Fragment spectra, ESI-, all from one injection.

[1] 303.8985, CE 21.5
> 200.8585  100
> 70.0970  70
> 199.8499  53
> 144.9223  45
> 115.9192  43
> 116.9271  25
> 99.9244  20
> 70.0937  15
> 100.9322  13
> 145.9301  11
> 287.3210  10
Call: Likely inorganic or metal-containing ion. tR 1.9 min.

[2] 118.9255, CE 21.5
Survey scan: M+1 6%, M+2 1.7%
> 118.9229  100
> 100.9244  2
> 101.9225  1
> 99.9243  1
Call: Likely inorganic or metal-containing ion. tR 1.9 min.

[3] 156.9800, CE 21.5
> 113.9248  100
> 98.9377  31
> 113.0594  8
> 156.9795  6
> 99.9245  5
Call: Likely inorganic or metal-containing ion. tR 1.9 min.

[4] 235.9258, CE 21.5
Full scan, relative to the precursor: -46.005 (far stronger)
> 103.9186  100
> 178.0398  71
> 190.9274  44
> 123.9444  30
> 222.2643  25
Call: Likely inorganic or metal-containing ion. tR 1.9 min.

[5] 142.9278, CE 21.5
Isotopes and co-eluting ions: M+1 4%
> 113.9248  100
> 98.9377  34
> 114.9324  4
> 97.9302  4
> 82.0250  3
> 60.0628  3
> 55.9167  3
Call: Likely inorganic or metal-containing ion. This scan alone may not settle the call. tR 1.9 min.

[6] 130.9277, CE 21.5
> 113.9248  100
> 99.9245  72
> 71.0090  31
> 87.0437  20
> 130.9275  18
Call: Likely inorganic or metal-containing ion. This scan alone may not settle the call. tR 1.9 min.

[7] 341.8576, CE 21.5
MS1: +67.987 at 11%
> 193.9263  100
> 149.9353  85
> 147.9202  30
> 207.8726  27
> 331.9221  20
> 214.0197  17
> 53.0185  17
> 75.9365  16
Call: Likely inorganic or metal-containing ion. tR 1.9 min.

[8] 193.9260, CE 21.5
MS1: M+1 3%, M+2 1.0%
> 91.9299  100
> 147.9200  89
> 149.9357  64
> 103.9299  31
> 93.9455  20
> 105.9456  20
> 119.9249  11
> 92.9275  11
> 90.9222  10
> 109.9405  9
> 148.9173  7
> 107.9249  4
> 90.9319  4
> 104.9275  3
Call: Likely inorganic or metal-containing ion. tR 1.9 min.

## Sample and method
Organism: Solanum lycopersicum
Instrument: Thermo Q Exactive Plus Orbitrap
Study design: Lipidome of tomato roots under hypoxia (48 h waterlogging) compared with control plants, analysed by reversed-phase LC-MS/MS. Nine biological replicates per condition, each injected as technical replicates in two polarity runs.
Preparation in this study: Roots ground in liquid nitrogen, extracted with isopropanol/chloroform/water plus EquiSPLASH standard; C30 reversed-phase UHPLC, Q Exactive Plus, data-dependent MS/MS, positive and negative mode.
Run details: method: C30 reversed phase, negative mode; material: roots; extract: isopropanol/chloroform/methanol lipid extraction; treatment: control (no waterlogging); strain: Moneymaker
Study: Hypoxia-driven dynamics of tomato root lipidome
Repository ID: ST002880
